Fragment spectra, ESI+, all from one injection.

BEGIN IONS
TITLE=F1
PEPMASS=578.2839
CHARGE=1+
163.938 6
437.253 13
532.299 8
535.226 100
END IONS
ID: Best ion formula, uncertain: C28H46NNaO8P+. Observed at 1002 s.

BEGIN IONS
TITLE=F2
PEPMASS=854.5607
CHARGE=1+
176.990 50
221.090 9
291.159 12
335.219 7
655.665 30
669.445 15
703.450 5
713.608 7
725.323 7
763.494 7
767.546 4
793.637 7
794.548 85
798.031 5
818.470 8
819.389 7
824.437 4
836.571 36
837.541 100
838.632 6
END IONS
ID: Losses from the precursor: NH3 to 837.541, C2H4O2 to 794.548. Observed at 1153 s.

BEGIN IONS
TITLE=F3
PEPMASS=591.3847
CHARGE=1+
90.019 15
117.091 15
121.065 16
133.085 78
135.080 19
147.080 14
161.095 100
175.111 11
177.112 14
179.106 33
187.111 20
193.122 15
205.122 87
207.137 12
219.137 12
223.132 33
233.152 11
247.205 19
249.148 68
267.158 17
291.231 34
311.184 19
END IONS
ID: Formula candidates: C34H55O8+, score 0.15. Observed at 1042 s.

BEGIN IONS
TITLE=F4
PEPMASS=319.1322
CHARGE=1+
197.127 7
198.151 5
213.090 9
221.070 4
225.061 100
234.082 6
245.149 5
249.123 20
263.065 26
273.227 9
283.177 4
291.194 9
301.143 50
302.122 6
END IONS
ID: Best ion formula, uncertain: C21H19O3+. A better scan would help confirm this. Some main peaks are unassigned, so the spectrum may be mixed. Observed at 587 s.

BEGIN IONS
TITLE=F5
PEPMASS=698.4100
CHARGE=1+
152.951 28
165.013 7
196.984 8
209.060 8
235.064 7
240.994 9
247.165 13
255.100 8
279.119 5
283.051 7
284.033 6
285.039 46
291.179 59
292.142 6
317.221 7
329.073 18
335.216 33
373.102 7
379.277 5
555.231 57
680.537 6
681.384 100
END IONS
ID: Losses from the precursor: NH3 to 681.384. Observed at 1005 s.

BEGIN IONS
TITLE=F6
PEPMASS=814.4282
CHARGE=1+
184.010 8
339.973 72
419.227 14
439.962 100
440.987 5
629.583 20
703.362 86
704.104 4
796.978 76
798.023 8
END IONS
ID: Composition C51H60NO8+; not identified further. A better scan would help confirm this. Some main peaks are unassigned, so the spectrum may be mixed. Observed at 921 s.

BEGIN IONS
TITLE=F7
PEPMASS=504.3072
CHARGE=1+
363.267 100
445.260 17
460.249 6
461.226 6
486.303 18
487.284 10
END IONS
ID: A weak lead: LPE 20:3, C25H46NO7P, [M+H]+. A better scan would help confirm this. Observed at 1083 s.
Fragment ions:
- 363.267 C19H40O4P+ (loss of C6H7NO3)
- 460.249 C22H39NO7P+ (loss of C3H8)
- 486.303 C25H45NO6P+ (loss of H2O)
- 487.284 C25H44O7P+ (loss of NH3)

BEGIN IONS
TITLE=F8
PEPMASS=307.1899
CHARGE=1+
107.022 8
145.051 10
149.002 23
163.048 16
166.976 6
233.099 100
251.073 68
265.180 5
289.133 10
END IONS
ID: Best ion formula, uncertain: C18H27O4+. A better scan would help confirm this. Some main peaks are unassigned, so the spectrum may be mixed. Observed at 723 s.

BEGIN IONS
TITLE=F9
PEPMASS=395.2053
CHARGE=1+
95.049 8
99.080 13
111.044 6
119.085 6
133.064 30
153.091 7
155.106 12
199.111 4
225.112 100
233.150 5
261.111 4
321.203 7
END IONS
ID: Formula candidates: C21H31O7+, score 0.32. Observed at 729 s.

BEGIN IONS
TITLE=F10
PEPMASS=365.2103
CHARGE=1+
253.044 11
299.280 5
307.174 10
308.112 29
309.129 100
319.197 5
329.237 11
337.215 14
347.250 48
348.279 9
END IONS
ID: Losses from the precursor: CO to 337.215, HCl to 329.237. Observed at 1260 s.

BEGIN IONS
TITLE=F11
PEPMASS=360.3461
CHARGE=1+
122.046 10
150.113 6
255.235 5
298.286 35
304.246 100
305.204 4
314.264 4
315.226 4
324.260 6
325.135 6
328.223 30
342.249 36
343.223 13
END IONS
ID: Best ion formula, uncertain: C21H46NO3+. A better scan would help confirm this. Some main peaks are unassigned, so the spectrum may be mixed. Observed at 1113 s.

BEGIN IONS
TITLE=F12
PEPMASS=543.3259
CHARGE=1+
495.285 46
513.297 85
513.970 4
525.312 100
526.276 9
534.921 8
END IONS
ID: Formula candidates: C27H47N2O9+, score 0.25. Observed at 762 s.

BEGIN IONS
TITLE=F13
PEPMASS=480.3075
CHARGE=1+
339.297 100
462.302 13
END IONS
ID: Composition C23H47NO7P+; not identified further. A better scan would help confirm this. Observed at 1079 s.

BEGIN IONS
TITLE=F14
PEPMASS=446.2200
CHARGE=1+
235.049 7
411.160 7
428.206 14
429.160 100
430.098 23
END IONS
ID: Best ion formula, uncertain: C24H32NO7+. A better scan would help confirm this. Some main peaks are unassigned, so the spectrum may be mixed. Observed at 538 s.

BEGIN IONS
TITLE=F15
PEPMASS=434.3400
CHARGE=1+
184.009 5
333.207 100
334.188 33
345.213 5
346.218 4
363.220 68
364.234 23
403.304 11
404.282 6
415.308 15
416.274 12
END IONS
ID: Best ion formula, uncertain: C23H49NO4P+. A better scan would help confirm this. Observed at 1124 s.

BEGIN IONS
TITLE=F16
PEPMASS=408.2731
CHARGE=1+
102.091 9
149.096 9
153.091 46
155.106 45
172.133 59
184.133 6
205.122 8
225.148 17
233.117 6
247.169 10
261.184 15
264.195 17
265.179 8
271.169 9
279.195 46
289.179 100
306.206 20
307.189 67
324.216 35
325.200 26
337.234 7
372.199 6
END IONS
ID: Best ion formula, uncertain: C23H38NO5+. Observed at 590 s.
Fragment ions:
- 102.091 C5H12NO+
- 149.096 C10H13O+
- 153.091 C9H13O2+
- 155.106 C9H15O2+
- 172.133 C9H18NO2+
- 184.133 C10H18NO2+
- 205.122 C13H17O2+
- 225.148 C13H21O3+ (loss of C10H17NO2)
- 233.117 C14H17O3+ (loss of C9H21NO2)
- 247.169 C16H23O2+ (loss of C7H15NO3)
- 261.184 C17H25O2+ (loss of C6H13NO3)
- 264.195 C16H26NO2+ (loss of C7H12O3)
- 265.179 C16H25O3+ (loss of C7H13NO2)
- 279.195 C17H27O3+ (loss of C6H11NO2)
- 289.179 C18H25O3+ (loss of C5H13NO2)
- 306.206 C18H28NO3+ (loss of C5H10O2)
- 307.189 C18H27O4+ (loss of C5H11NO)
- 324.216 C18H30NO4+ (loss of C5H8O)
- 325.200 C18H29O5+ (loss of C5H9N)
- 337.234 C20H33O4+ (loss of C3H5NO)
Ranked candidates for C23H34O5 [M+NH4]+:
- Mevastatin, CCC(C)C(=O)OC1CCC=C2C=CC(C)C(CCC3CC(O)CC(=O)O3)C21 0.30
- not listed 0.70

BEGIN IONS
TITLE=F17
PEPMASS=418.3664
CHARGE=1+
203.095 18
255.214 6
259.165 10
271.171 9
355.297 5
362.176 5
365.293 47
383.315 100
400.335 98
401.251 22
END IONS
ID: Best ion formula, uncertain: C27H48NO2+. Observed at 1302 s.

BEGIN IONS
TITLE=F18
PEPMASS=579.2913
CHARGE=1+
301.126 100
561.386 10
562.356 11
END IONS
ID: Best ion formula, uncertain: C32H44NaO8+. A better scan would help confirm this. Observed at 852 s.

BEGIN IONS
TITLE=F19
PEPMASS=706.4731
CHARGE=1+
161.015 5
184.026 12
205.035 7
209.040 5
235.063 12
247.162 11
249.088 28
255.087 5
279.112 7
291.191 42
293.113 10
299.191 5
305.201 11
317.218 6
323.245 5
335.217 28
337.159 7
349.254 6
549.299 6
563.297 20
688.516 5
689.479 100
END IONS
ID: Best ion formula, uncertain: C36H68NO12+. A better scan would help confirm this. Some main peaks are unassigned, so the spectrum may be mixed. Observed at 995 s.

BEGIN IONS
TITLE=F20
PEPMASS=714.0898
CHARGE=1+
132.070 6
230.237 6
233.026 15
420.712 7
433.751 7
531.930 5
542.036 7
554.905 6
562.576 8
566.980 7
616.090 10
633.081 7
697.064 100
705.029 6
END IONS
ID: Likely formula C36H24O9S3 ([M+NH4]+, ion C36H28NO9S3+). Observed at 633 s.
Fragment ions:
- 233.026 C12H9O3S+
- 697.064 C36H25O9S3+ (loss of NH3)
Ranked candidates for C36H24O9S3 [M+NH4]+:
- O=S1(=O)c2ccc(cc2)Oc2ccc(cc2)S(=O)(=O)c2ccc(cc2)Oc2ccc(cc2)S(=O)(=O)c2ccc(cc2)Oc2ccc1cc2 0.30
- O=S(=O)(c1ccc(Oc2ccccc2)cc1)c1ccc2c(c1)S(=O)(=O)c1cc(S(=O)(=O)c3ccc(Oc4ccccc4)cc3)ccc1O2 (in silico) 0.03
- not listed 0.67

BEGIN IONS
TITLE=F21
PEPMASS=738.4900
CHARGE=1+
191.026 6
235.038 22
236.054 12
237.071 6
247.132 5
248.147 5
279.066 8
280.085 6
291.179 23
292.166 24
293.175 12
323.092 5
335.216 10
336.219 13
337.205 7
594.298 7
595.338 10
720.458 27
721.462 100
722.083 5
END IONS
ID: Formula candidates: C36H72N3O10S+, score 0.12. Losses from the precursor: NH3 to 721.462. Observed at 934 s.

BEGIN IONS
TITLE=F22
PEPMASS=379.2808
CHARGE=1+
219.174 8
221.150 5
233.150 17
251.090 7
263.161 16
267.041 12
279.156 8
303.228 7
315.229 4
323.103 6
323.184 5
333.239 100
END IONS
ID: Losses from the precursor: C2H6O to 333.239. Observed at 826 s.

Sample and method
Species: Homo sapiens
Mass spectrometer: LTQ Orbitrap Velos
Preparation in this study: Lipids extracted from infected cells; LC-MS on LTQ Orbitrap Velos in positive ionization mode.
This injection: material: cells; treatment: mock infection; time: 60 h post-infection; strain: 2B4; method: lipidomics, positive ionization, LTQ Orbitrap Velos; dose: MOI 5
Title: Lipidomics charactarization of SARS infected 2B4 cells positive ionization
